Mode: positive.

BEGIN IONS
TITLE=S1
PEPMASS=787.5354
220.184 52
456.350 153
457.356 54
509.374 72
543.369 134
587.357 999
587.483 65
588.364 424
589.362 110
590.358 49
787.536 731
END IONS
A weak lead: SM 38:6;O3, C43H77N2O7P, [M+Na]+. This ion alone may not settle the call. (p = 0.67). RT 4.6 min.
Fragment ions: 587.357: C31H53N2NaO5P+; 588.364: C31H54N2NaO5P+•; 787.536: C43H77N2NaO7P+ precursor

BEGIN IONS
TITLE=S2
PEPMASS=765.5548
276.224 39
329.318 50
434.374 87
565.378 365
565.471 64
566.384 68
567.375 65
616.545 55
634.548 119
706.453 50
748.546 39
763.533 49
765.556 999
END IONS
A weak lead: SM 38:6;O3, C43H77N2O7P, [M+H]+. This scan alone may not settle the call. (p = 0.69). RT 4.5 min.
Fragment ions: 434.374: C24H53NO3P+; 565.378: C31H54N2O5P+; 748.546: C43H77N2O6P+•; 765.556: C43H78N2O7P+ precursor

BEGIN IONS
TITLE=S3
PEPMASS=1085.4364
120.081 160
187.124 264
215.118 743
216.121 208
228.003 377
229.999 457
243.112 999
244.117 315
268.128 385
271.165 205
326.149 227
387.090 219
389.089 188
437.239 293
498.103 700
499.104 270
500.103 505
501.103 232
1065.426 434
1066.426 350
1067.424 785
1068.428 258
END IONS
Precursor loses H2O to 1067.424, HF to 1065.426. Small ions: 120.081 C8H10N+. Often a marker: 120.081 (phenylalanine immonium); isomers are possible. Formula: undetermined. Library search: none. RT 3.4 min.

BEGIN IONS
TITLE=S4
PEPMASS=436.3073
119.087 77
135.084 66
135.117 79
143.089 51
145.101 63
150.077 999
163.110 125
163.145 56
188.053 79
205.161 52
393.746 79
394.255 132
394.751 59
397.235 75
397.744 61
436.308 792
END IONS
Small ions: 145.101 C11H13+, 135.117 C10H15+. Formula: undetermined. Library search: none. RT 3.1 min.

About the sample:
Organism: Cyanobacteria
Instrument: maXis
Dataset: Cyanobacteria Plate 32 33 34
Accession: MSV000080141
